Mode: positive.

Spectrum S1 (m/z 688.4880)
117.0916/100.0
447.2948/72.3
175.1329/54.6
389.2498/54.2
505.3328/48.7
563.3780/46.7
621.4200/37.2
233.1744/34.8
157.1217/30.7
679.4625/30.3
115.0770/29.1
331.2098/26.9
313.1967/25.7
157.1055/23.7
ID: Formula candidates: C37H71NO8P+, score 0.17. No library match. Observed at 9.1 min.

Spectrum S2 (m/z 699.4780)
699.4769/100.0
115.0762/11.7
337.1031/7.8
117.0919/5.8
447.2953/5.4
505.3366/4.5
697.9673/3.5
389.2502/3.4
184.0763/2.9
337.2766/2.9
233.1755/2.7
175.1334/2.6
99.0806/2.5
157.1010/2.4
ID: Tentatively the lipid PC 30:4 (C38H68NO8P, [M+H]+). The selected precursor is its M+1 isotope peak. Observed at 9.2 min.

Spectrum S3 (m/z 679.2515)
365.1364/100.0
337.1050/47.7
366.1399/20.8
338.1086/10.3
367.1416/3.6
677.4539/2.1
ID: Formula candidates: C40H39O10+, score 0.12. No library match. Observed at 9.2 min.

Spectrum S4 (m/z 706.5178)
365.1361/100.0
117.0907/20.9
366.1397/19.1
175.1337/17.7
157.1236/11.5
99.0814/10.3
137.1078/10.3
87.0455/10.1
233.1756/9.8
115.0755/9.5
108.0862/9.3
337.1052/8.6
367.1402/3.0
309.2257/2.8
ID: Ion formula probably C41H73NO6P+. This ion alone may not settle the call. Observed at 9.2 min.

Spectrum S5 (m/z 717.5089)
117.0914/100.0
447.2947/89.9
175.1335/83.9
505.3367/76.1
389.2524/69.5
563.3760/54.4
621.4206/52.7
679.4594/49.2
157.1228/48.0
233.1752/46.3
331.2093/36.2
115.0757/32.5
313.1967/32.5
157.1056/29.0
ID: Formula candidates: C39H74O9P+, score 0.43. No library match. Observed at 9.3 min.

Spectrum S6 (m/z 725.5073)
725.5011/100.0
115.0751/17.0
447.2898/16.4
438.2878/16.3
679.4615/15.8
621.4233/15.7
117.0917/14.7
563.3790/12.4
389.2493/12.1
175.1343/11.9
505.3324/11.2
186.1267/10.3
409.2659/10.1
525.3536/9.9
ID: Losses from the precursor: C2H6O to 679.4615. No confident formula. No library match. Observed at 9.3 min.

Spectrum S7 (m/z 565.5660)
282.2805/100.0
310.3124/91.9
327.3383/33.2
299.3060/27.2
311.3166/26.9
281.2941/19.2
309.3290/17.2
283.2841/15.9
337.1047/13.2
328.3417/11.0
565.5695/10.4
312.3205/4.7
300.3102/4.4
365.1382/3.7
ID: Likely N-[2-(hexadecanoylamino)ethyl]octadecanamide, CCCCCCCCCCCCCCCCCC(=O)NCCNC(=O)CCCCCCCCCCCCCCC or a close isomer (C36H72N2O2, [M+H]+). Class: Fatty Acyls. Observed at 9.4 min.
Possible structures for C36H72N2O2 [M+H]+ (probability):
- N-[2-(hexadecanoylamino)ethyl]octadecanamide, CCCCCCCCCCCCCCCCCC(=O)NCCNC(=O)CCCCCCCCCCCCCCC, p=73%
- not listed, p=27%
Annotated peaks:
- 281.2941: C18H37N2+
- 282.2805: C18H36NO+
- 299.3060: C18H39N2O+
- 309.3290: C20H41N2+
- 310.3124: C20H40NO+
- 327.3383: C20H43N2O+
- 565.5695: C36H73N2O2+ (precursor)

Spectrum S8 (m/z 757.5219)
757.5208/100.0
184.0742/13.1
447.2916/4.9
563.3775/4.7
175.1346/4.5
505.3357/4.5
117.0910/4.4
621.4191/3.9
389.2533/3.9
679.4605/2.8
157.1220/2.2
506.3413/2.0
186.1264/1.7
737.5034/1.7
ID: Ion formula probably C42H75N2NaO6P+. This ion alone may not settle the call. Observed at 9.4 min.
Annotated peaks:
- 117.0910: C6H13O2+
- 157.1220: C9H17O2+
- 757.5208: C42H75N2NaO6P+ (precursor)

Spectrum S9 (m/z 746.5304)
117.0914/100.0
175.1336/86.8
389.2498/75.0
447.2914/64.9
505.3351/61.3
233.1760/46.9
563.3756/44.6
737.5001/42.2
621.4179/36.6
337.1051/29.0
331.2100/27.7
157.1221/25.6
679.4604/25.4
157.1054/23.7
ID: Formula candidates: C40H77NO9P+, score 0.25. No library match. Observed at 9.4 min.

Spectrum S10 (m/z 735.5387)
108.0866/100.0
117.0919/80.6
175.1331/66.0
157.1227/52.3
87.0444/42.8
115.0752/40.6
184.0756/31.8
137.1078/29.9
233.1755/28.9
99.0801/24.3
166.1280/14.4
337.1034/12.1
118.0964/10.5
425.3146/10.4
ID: Ion formula probably C42H76N2O6P+. A better scan would help confirm this. Observed at 9.5 min.
Annotated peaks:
- 87.0444: C4H7O2+
- 99.0801: C6H11O+
- 115.0752: C6H11O2+
- 117.0919: C6H13O2+
- 157.1227: C9H17O2+
- 175.1331: C9H19O3+

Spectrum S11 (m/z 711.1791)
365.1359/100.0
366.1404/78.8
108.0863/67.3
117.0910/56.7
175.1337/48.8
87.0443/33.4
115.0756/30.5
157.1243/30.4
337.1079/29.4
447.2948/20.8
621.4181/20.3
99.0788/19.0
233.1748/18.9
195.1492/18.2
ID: By mass alone: 157.1243 C9H17O2+, 87.0443 C4H7O2+. No confident formula. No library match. Observed at 9.5 min.

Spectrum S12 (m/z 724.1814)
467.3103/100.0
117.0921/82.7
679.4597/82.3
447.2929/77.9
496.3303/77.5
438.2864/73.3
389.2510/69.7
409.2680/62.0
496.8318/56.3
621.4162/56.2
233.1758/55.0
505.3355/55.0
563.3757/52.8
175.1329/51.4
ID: No confident formula. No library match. Observed at 9.5 min.

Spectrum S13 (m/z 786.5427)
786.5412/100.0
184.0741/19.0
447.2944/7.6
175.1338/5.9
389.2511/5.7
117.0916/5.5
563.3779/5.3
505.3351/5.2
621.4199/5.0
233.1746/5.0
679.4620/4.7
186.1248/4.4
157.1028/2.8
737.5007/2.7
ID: Ion formula probably C44H78NNaO7P+. This ion alone may not settle the call. Observed at 9.6 min.
Annotated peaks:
- 117.0916: C6H13O2+
- 157.1028: C12H13+
- 175.1338: C9H19O3+
- 186.1248: C11H17NNa+
- 233.1746: C12H25O4+
- 786.5412: C44H78NNaO7P+ (precursor)

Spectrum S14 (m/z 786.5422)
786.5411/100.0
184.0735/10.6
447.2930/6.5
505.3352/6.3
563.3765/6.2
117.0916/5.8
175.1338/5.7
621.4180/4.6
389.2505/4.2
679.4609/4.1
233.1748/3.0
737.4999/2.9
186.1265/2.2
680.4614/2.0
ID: Ion formula probably C44H78NNaO7P+. This ion alone may not settle the call. Observed at 9.6 min.
Annotated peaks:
- 117.0916: C6H13O2+
- 175.1338: C9H19O3+
- 233.1748: C12H25O4+
- 786.5411: C44H78NNaO7P+ (precursor)

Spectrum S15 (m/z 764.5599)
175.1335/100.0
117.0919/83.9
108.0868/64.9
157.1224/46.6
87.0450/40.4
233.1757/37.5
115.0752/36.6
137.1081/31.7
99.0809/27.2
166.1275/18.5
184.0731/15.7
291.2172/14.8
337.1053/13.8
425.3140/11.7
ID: Likely the lipid PC O-36:6 (C44H78NO7P, [M+H]+). A better scan would help confirm this. Observed at 9.7 min.
Annotated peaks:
- 87.0450: C4H7O2+
- 99.0809: C6H11O+
- 115.0752: C6H11O2+
- 117.0919: C6H13O2+
- 157.1224: C9H17O2+
- 175.1335: C9H19O3+
- 184.0731: C5H15NO4P+
- 233.1757: C12H25O4+

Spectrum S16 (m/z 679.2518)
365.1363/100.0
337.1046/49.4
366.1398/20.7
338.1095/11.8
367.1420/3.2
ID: Formula candidates: C40H39O10+, score 0.13. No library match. Observed at 9.7 min.

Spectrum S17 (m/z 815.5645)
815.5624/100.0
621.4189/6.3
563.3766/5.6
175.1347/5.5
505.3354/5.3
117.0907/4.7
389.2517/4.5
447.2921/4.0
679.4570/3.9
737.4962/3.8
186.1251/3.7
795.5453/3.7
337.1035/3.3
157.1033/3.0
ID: Ion formula probably C46H81NaO8P+. This ion alone may not settle the call. Observed at 9.8 min.
Annotated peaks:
- 117.0907: C6H13O2+
- 157.1033: C12H13+
- 175.1347: C9H19O3+
- 815.5624: C46H81NaO8P+ (precursor)

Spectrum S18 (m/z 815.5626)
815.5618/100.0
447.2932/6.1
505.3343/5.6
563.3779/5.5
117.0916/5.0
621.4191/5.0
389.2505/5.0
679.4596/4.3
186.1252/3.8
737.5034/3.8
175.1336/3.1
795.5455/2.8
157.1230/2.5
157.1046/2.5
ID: Ion formula probably C46H81NaO8P+. This ion alone may not settle the call. Observed at 9.9 min.

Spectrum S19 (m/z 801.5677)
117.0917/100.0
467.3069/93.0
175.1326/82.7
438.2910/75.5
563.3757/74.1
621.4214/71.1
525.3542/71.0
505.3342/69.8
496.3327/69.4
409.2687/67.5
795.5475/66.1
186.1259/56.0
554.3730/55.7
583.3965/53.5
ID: No confident formula. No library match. Observed at 10.0 min.

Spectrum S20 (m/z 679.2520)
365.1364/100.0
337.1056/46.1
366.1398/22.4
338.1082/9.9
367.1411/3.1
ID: Formula candidates: C40H39O10+, score 0.15. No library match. Observed at 10.3 min.

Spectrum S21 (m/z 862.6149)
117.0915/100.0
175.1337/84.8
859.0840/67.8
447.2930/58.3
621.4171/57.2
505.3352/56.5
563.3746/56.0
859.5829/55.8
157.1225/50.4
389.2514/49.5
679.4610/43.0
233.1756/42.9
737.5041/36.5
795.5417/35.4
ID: No confident formula. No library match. Observed at 10.3 min.

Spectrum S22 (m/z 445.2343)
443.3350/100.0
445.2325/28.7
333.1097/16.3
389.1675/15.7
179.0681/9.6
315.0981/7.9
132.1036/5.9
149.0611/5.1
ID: Ion formula probably C20H39NaO7P+. Some main peaks are unassigned, so the spectrum may be mixed. Observed at 10.6 min.

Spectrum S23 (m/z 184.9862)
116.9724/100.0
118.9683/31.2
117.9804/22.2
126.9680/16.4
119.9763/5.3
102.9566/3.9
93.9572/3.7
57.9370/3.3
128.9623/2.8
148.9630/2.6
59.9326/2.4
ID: Reads as inorganic or metal-containing ion. Observed at 10.6 min.

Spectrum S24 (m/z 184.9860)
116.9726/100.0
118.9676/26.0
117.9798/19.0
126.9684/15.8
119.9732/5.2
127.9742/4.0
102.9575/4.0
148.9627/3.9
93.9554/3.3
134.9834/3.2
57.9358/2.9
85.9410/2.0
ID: Reads as inorganic or metal-containing ion. Observed at 10.8 min.

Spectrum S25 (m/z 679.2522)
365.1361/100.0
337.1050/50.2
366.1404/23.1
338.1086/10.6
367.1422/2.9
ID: Formula candidates: C40H39O10+, score 0.12. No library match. Observed at 10.8 min.

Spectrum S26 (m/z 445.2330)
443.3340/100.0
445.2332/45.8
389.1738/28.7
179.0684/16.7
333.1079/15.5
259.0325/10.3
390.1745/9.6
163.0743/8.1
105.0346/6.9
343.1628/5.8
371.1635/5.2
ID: Ion formula probably C20H39NaO7P+. Observed at 11.1 min.

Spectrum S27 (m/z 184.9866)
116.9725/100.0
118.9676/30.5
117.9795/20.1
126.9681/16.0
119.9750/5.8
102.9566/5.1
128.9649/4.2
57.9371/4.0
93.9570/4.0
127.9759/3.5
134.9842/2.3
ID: Reads as inorganic or metal-containing ion. Observed at 11.3 min.

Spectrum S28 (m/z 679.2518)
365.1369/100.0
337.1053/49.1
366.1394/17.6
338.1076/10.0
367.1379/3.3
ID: Formula candidates: C40H39O10+, score 0.21. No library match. Observed at 11.3 min.

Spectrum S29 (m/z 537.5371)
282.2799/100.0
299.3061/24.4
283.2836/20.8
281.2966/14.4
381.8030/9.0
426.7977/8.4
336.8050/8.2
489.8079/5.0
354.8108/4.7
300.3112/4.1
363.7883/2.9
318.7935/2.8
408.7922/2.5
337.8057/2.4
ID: Tentatively N-[2-(hexadecanoylamino)ethyl]hexadecanamide, CCCCCCCCCCCCCCCC(=O)NCCNC(=O)CCCCCCCCCCCCCCC or a related isomer (C34H68N2O2, [M+H]+). Observed at 11.3 min.
Possible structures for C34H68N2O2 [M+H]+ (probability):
- N-[2-(hexadecanoylamino)ethyl]hexadecanamide, CCCCCCCCCCCCCCCC(=O)NCCNC(=O)CCCCCCCCCCCCCCC, p=66%
- not listed, p=34%
Annotated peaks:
- 281.2966: C18H37N2+
- 282.2799: C18H36NO+
- 299.3061: C18H39N2O+

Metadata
Organism or sample type: Homo sapiens
Instrument: maXis
Preparation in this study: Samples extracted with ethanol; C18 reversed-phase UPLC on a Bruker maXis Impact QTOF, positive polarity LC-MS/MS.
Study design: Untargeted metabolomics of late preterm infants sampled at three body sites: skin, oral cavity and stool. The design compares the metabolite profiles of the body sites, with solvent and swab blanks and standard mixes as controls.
This injection: method: C18 RP-UPLC maXis Impact positive mode; clinical group: healthy late preterm infant; material: oral cavity swab
Repository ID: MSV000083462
